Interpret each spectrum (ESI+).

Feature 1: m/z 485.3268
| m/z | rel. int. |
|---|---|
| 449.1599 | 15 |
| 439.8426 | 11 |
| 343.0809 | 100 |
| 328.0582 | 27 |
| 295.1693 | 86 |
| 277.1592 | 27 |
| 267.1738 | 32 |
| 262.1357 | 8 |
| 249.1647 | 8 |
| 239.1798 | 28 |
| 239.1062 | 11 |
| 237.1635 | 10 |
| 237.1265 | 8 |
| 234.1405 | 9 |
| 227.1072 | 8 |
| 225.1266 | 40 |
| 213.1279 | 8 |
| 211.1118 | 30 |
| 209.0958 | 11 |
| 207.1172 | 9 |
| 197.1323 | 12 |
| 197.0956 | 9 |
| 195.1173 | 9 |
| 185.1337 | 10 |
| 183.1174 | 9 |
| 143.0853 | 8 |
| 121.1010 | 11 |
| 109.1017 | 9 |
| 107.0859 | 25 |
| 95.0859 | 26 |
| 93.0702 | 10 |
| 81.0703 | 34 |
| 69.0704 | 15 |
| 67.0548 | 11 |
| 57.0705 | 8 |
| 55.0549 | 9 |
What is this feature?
Small ions: 143.0853 C11H11+, 121.1010 C9H13+, 109.1017 C8H13+, 107.0859 C8H11+, 95.0859 C7H11+, 93.0702 C7H9+, 81.0703 C6H9+, 69.0704 C5H9+, 67.0548 C5H7+, 57.0705 C4H9+. Retention time: 6.9 min.

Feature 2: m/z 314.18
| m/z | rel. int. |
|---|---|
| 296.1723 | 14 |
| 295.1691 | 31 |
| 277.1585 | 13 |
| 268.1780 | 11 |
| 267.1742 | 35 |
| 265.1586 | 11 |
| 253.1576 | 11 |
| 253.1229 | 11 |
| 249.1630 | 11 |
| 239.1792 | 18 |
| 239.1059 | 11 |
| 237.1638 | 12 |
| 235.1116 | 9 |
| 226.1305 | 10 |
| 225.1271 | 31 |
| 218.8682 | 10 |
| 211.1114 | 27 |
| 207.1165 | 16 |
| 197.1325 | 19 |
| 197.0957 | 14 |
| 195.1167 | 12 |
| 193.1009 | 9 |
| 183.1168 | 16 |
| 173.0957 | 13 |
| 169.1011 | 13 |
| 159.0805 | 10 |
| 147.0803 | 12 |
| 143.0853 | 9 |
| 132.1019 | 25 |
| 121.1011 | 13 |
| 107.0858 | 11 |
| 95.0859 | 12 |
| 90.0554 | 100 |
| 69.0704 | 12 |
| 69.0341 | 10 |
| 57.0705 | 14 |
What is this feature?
Small ions: 132.1019 C6H14NO2+, 121.1011 C9H13+, 107.0858 C8H11+, 95.0859 C7H11+, 90.0554 C3H8NO2+, 69.0704 C5H9+, 69.0341 C4H5O+, 57.0705 C4H9+. Retention time: 7.0 min.

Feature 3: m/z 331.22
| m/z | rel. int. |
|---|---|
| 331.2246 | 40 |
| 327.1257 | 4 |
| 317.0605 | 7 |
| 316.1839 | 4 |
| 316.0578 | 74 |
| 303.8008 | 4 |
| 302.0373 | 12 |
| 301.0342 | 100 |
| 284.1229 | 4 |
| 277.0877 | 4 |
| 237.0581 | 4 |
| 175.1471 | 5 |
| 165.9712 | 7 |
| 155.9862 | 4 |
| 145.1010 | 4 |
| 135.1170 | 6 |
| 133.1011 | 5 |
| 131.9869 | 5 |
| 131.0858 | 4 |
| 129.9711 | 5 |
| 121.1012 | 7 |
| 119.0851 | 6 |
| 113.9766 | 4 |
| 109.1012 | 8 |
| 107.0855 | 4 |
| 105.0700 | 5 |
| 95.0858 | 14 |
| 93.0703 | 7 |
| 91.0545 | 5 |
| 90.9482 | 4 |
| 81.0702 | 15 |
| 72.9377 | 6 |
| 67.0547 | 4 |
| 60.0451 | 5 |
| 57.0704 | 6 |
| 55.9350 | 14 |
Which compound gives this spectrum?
Small ions: 135.1170 C10H15+, 133.1011 C10H13+, 121.1012 C9H13+, 119.0851 C9H11+, 109.1012 C8H13+, 95.0858 C7H11+, 93.0703 C7H9+, 91.0545 C7H7+, 81.0702 C6H9+, 60.0451 C2H6NO+, 57.0704 C4H9+. Retention time: 7.0 min.

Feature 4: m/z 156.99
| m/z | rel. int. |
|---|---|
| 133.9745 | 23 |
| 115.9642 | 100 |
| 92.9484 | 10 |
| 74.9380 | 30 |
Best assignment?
Reads as inorganic or metal-containing ion. Retention time: 7.0 min.

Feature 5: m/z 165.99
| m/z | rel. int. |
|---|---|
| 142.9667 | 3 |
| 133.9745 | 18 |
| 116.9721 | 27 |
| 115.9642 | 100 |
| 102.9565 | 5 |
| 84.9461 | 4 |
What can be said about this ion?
Reads as inorganic or metal-containing ion. Retention time: 7.0 min.

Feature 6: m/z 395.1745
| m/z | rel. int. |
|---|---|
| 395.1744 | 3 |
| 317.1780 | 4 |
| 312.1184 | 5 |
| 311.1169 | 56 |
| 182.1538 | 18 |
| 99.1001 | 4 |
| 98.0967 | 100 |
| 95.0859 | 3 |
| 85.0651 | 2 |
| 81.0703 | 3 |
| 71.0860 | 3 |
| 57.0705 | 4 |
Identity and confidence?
Small ions: 98.0967 C6H12N+. Retention time: 7.0 min.

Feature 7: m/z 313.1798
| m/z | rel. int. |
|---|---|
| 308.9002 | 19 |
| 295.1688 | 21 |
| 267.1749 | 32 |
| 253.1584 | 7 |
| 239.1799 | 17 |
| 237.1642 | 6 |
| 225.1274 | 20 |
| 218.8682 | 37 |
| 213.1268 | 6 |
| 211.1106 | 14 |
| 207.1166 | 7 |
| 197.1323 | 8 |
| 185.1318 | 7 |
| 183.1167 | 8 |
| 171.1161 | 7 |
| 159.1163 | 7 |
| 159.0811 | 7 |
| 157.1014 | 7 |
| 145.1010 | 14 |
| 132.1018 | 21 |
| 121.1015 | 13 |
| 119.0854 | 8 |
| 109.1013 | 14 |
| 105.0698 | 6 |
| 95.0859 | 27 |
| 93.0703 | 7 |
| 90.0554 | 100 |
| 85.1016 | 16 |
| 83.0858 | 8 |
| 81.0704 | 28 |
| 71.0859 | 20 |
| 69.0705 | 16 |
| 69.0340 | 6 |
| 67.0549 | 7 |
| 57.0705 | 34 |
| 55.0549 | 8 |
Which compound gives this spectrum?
Small ions: 157.1014 C12H13+, 145.1010 C11H13+, 132.1018 C6H14NO2+, 121.1015 C9H13+, 119.0854 C9H11+, 109.1013 C8H13+, 105.0698 C8H9+, 95.0859 C7H11+, 93.0703 C7H9+, 90.0554 C3H8NO2+, 85.1016 C6H13+, 83.0858 C6H11+, 81.0704 C6H9+, 71.0859 C5H11+, 69.0705 C5H9+, 69.0340 C4H5O+, 57.0705 C4H9+, 55.0549 C4H7+. Retention time: 7.0 min.

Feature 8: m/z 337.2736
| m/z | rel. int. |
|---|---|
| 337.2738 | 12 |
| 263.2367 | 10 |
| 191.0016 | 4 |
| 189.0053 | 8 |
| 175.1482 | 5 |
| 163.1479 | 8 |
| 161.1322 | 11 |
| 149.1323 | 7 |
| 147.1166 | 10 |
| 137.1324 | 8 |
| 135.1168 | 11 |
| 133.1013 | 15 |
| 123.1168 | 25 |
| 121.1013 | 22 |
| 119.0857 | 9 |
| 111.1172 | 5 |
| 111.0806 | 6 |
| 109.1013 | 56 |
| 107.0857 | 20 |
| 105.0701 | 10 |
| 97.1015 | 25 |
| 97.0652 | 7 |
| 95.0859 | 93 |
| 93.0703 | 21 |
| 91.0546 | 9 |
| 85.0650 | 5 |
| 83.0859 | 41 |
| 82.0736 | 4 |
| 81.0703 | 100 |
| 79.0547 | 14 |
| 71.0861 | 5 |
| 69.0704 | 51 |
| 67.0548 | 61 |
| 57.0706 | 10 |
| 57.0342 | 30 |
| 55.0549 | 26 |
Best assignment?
Small ions: 163.1479 C12H19+, 161.1322 C12H17+, 149.1323 C11H17+, 147.1166 C11H15+, 137.1324 C10H17+, 135.1168 C10H15+, 133.1013 C10H13+, 123.1168 C9H15+, 121.1013 C9H13+, 119.0857 C9H11+, 111.1172 C8H15+, 111.0806 C7H11O+, 109.1013 C8H13+, 107.0857 C8H11+, 105.0701 C8H9+, 97.1015 C7H13+, 97.0652 C6H9O+, 95.0859 C7H11+, 93.0703 C7H9+, 91.0546 C7H7+, 83.0859 C6H11+, 81.0703 C6H9+, 79.0547 C6H7+, 69.0704 C5H9+, 67.0548 C5H7+. Retention time: 7.0 min.

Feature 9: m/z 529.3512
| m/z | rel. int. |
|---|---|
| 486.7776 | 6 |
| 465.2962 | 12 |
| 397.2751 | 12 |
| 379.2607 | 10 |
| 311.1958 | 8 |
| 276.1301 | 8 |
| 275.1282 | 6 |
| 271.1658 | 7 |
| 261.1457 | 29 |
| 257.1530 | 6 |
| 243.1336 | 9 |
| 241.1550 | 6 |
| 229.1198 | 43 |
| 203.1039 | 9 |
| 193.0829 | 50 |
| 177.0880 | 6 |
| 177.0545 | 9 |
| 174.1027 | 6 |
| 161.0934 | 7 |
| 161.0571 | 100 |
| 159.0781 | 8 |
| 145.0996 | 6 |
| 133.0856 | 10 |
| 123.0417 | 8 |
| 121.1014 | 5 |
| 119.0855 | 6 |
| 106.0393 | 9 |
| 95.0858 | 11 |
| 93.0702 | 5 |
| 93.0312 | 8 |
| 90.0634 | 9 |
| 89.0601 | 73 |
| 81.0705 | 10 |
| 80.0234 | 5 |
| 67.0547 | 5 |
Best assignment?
Small ions: 174.1027 C10H12N3+, 121.1014 C9H13+, 119.0855 C9H11+, 95.0858 C7H11+, 93.0702 C7H9+, 89.0601 C4H9O2+, 81.0705 C6H9+, 67.0547 C5H7+. Retention time: 7.0 min.

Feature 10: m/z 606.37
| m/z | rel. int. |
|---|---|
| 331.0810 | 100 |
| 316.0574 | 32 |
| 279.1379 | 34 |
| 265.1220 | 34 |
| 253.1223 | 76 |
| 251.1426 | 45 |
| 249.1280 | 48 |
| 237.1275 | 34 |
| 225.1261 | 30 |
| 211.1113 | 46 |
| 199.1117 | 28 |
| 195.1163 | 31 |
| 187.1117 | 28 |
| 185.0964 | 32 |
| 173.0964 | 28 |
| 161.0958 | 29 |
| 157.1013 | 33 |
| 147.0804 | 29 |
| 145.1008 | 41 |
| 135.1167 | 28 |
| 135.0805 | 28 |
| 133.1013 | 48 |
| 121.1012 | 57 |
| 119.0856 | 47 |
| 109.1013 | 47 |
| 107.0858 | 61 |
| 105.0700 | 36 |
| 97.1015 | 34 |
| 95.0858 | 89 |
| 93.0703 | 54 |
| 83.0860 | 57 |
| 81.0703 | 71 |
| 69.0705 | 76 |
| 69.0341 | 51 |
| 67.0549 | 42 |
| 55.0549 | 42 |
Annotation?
Small ions: 157.1013 C12H13+, 135.1167 C10H15+, 135.0805 C9H11O+, 133.1013 C10H13+, 121.1012 C9H13+, 119.0856 C9H11+, 109.1013 C8H13+, 107.0858 C8H11+, 105.0700 C8H9+, 97.1015 C7H13+, 95.0858 C7H11+, 93.0703 C7H9+, 83.0860 C6H11+, 81.0703 C6H9+, 69.0705 C5H9+, 69.0341 C4H5O+, 67.0549 C5H7+. Retention time: 7.0 min.

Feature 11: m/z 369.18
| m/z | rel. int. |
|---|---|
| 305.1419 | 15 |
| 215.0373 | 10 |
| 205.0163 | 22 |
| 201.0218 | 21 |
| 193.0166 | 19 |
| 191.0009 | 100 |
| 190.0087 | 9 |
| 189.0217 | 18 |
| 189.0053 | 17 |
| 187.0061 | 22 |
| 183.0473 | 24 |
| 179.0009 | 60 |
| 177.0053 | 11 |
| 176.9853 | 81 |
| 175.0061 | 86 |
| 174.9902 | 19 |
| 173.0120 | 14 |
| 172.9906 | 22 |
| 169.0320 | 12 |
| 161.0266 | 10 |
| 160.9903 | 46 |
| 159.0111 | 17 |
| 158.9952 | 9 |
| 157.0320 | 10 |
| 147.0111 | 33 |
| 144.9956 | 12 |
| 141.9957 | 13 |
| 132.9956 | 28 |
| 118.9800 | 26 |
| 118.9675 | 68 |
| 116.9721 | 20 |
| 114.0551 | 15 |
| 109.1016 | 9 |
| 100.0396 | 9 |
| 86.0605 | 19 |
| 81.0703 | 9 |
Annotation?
Reads as metal adduct ion. Retention time: 7.1 min.

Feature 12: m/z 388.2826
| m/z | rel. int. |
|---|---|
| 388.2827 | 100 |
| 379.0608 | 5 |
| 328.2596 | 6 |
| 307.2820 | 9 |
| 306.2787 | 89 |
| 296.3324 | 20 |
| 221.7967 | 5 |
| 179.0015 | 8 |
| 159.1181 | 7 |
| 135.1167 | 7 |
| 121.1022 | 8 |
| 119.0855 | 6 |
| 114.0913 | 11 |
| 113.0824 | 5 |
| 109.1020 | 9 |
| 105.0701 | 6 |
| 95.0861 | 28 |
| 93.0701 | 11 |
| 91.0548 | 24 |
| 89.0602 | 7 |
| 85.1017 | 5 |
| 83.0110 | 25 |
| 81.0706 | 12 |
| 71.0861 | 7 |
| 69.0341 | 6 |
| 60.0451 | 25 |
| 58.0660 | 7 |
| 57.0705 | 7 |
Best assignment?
Small ions: 135.1167 C10H15+, 119.0855 C9H11+, 114.0913 C6H12NO+, 113.0824 C4H9N4+, 105.0701 C8H9+, 95.0861 C7H11+, 93.0701 C7H9+, 91.0548 C7H7+, 89.0602 C4H9O2+, 85.1017 C6H13+, 81.0706 C6H9+, 71.0861 C5H11+, 69.0341 C4H5O+, 57.0705 C4H9+. Retention time: 7.1 min.

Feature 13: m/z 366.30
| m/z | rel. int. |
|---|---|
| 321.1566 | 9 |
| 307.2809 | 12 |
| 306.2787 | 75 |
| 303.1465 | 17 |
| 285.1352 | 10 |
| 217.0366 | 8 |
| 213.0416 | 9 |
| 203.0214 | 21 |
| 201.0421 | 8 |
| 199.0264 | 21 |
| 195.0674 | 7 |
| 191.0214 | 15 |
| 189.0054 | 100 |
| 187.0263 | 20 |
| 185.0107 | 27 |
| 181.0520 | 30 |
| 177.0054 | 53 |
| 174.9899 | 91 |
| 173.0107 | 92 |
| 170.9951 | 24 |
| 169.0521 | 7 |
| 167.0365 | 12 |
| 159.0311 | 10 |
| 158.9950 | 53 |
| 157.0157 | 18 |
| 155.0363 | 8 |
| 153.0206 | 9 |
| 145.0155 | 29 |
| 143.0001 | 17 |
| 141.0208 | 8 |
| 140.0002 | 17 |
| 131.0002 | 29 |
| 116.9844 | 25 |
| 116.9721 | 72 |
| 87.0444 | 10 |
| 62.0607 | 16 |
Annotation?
Small ions: 87.0444 C4H7O2+, 62.0607 C2H8NO+. Retention time: 7.1 min.

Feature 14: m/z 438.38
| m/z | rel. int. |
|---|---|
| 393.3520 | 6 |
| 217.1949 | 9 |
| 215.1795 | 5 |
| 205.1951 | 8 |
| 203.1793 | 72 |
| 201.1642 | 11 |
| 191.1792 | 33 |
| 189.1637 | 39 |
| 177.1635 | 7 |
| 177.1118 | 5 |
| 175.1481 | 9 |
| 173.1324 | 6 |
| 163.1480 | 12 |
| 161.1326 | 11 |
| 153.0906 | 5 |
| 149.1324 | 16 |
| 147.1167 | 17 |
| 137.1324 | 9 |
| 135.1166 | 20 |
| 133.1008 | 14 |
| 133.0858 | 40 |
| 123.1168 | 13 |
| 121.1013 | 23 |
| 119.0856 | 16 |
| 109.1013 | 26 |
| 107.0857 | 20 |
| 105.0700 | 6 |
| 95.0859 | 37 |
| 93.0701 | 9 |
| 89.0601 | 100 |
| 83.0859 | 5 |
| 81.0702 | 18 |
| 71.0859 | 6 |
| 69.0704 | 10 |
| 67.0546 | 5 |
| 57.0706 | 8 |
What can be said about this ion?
Small ions: 173.1324 C13H17+, 163.1480 C12H19+, 161.1326 C12H17+, 149.1324 C11H17+, 147.1167 C11H15+, 137.1324 C10H17+, 135.1166 C10H15+, 133.0858 C6H13O3+, 123.1168 C9H15+, 121.1013 C9H13+, 119.0856 C9H11+, 109.1013 C8H13+, 107.0857 C8H11+, 105.0700 C8H9+, 95.0859 C7H11+, 93.0701 C7H9+, 89.0601 C4H9O2+, 83.0859 C6H11+, 81.0702 C6H9+, 71.0859 C5H11+, 69.0704 C5H9+. Retention time: 7.1 min.

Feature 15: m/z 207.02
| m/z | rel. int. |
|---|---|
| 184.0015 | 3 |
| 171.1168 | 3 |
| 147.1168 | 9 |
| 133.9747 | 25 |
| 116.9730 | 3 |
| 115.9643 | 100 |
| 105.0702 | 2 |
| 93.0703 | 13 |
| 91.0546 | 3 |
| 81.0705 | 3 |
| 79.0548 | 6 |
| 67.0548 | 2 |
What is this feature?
Small ions: 79.0548 C6H7+. Retention time: 7.1 min.

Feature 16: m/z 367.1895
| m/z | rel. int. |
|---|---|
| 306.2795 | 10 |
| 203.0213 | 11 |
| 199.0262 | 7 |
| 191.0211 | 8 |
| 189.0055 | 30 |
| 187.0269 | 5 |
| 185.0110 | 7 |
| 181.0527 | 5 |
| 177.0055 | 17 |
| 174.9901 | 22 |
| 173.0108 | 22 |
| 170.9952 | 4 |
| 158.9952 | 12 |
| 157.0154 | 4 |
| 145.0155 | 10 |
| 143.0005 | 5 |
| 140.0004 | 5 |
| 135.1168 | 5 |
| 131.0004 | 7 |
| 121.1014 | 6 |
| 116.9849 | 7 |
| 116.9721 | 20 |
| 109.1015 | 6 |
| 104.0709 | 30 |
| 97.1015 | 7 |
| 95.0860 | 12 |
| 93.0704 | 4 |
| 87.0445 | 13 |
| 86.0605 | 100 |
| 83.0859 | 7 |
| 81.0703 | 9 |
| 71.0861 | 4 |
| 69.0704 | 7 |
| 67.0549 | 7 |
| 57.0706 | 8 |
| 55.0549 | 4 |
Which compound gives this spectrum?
Small ions: 135.1168 C10H15+, 121.1014 C9H13+, 109.1015 C8H13+, 104.0709 C4H10NO2+, 97.1015 C7H13+, 95.0860 C7H11+, 87.0445 C4H7O2+, 86.0605 C4H8NO+, 83.0859 C6H11+, 81.0703 C6H9+, 69.0704 C5H9+, 67.0549 C5H7+. Retention time: 7.1 min.

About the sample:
Species: Euphorbiaceae
Instrument: Q-Exactive Plus
Preparation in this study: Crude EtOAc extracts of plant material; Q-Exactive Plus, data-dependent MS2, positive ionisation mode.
Setting: New Caledonia
Material: plant crude extract
Method: Q-Exactive Plus, ddMS2, positive mode
Extract: ethyl acetate
Data set: New Caledonian Euphorbiaceae part1
Keywords: euphorbiaceae, new-caledonia
MassIVE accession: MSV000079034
